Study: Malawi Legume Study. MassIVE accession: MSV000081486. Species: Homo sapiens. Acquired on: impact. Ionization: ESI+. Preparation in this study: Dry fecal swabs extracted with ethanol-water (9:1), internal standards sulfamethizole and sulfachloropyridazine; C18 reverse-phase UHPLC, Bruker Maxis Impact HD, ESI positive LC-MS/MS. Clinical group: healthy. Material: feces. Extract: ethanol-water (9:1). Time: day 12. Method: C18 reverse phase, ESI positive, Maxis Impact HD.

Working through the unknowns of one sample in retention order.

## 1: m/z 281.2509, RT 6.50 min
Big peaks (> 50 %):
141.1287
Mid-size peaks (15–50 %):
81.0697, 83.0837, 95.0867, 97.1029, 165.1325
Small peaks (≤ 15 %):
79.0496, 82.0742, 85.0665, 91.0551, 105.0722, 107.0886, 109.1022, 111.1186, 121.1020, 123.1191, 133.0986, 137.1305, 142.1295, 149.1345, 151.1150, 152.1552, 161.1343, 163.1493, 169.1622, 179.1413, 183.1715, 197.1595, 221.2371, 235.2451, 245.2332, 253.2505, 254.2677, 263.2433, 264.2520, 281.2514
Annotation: Possibly a dimer of the ion at 141.1287. Neutral losses: CH2O2 to 235.2451. Low-mass fragments fit 141.1287 C9H17O+, 95.0867 C7H11+, 81.0697 C6H9+. No confident formula. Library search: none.

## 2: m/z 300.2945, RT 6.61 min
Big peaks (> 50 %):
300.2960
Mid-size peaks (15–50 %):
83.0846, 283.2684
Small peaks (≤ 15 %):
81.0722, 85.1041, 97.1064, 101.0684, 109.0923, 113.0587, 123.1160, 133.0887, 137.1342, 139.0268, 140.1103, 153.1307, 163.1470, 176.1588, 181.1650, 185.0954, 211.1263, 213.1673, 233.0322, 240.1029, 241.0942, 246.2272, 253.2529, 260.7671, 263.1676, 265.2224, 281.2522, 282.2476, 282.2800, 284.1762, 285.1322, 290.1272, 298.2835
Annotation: Neutral losses: NH3 to 283.2684. Low-mass fragments fit 83.0846 C6H11+. No confident formula. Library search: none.

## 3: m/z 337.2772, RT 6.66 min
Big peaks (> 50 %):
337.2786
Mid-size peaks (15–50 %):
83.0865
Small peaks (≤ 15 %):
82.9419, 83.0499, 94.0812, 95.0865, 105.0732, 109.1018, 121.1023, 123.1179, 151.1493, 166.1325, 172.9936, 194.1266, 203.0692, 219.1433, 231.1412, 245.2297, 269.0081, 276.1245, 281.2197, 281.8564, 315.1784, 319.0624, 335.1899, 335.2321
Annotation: Low-mass fragments fit 123.1179 C9H15+, 121.1023 C9H13+, 109.1018 C8H13+, 83.0865 C6H11+, 83.0499 C5H7O+. No confident formula. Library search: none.

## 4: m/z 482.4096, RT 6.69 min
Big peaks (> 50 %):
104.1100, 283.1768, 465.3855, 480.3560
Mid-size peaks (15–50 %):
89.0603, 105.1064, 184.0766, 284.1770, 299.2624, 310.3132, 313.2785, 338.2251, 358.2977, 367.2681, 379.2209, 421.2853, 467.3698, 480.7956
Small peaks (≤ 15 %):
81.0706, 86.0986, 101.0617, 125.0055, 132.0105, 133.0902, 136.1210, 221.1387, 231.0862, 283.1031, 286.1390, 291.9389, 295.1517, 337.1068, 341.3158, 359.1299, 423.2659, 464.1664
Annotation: Neutral losses: NH3 to 465.3855. Low-mass fragments fit 89.0603 C4H9O2+, 81.0706 C6H9+. Commonly read as 89.0603 (polyethylene glycol unit), though other structures fit. No confident formula. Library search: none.

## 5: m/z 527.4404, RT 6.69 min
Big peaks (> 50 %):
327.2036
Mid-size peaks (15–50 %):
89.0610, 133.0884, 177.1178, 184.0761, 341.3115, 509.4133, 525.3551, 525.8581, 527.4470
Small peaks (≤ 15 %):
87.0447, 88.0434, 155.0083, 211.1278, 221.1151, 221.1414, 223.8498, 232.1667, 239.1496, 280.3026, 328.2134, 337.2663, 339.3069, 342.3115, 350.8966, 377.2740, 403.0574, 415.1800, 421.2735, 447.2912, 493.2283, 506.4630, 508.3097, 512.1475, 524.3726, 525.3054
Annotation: Low-mass fragments fit 89.0610 C4H9O2+, 87.0447 C4H7O2+. Commonly read as 89.0610 (polyethylene glycol unit), though other structures fit. No confident formula. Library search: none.

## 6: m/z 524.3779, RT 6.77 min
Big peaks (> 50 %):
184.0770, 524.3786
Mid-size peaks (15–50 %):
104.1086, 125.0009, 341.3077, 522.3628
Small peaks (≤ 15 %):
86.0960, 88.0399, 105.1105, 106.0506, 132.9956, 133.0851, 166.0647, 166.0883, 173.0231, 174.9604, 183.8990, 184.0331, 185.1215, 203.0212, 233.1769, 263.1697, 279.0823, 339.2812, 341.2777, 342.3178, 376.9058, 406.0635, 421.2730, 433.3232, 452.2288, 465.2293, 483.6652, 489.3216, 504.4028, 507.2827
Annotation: Low-mass fragments fit 88.0399 C3H6NO2+, 86.0960 C5H12N+. No confident formula. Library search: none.

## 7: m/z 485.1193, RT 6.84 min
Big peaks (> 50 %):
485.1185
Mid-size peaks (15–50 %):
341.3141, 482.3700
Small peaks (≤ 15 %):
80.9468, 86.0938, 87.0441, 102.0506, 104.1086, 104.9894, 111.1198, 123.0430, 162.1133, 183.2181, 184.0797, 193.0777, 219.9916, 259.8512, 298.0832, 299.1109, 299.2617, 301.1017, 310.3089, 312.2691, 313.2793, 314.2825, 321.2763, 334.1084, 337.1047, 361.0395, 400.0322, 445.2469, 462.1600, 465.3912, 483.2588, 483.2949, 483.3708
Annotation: Low-mass fragments fit 87.0441 C4H7O2+. No confident formula. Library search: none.

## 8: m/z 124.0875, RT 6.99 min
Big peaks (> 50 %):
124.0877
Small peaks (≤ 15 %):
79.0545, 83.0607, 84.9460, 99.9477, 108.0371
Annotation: Ion formula C6H10N3+; adduct and structure open.

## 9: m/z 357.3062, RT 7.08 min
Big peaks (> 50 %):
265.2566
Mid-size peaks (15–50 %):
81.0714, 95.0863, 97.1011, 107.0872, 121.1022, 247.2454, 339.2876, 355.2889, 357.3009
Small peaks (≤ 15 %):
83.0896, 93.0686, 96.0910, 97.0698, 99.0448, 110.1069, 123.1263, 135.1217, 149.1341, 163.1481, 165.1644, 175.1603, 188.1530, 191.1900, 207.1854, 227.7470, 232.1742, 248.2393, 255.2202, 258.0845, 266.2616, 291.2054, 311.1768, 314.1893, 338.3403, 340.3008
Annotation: Low-mass fragments fit 165.1644 C12H21+, 121.1022 C9H13+, 99.0448 C5H7O2+, 97.1011 C7H13+, 95.0863 C7H11+. No confident formula. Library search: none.

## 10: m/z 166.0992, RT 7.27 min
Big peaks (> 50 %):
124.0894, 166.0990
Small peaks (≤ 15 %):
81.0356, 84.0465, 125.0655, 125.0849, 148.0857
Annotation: Neutral losses: C2H2O to 124.0894. Likely formula C8H11N3O ([M+H]+, ion C8H12N3O+).

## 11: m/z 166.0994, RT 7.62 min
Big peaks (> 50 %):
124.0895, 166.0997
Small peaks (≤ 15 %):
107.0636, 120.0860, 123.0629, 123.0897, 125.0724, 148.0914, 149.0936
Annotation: Neutral losses: C2H2O to 124.0895. Candidate ion formulas, none certain: C6H17NO2P+ 0.09. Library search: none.

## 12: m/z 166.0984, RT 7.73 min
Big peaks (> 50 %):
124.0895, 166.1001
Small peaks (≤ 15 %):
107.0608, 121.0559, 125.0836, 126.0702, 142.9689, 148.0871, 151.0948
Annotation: Neutral losses: H2O to 148.0871. Candidate ion formulas, none certain: C8H12N3O+ 0.84. If right, neutral C8H11N3O, [M+H]+. Under C8H12N3O+: fragment formulas: 148.0871 C8H10N3+, 107.0608 C6H7N2+. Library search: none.

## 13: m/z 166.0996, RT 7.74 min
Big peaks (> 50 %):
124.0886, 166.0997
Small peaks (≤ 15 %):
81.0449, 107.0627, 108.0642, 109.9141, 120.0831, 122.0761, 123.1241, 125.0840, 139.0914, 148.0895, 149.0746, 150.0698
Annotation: Neutral losses: H2O to 148.0895, C2H2O to 124.0886. Candidate ion formulas, none certain: C6H17NO2P+ 0.10. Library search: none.

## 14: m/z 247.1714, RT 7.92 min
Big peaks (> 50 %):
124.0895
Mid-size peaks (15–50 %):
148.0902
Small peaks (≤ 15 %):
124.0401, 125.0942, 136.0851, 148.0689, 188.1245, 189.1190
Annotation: Tentative composition C16H23O2+. This scan alone may not settle the call.

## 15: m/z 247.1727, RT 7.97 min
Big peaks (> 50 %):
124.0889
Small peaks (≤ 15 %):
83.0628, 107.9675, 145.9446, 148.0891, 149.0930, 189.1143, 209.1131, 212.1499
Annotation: Possibly a dimer of the ion at 124.0889. Candidate ion formulas, none certain: C13H27O2S+ 0.33. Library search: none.

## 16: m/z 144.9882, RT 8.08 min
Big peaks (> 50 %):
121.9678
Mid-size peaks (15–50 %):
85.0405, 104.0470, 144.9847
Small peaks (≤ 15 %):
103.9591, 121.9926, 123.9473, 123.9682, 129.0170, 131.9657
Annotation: Likely inorganic or metal-containing ion.
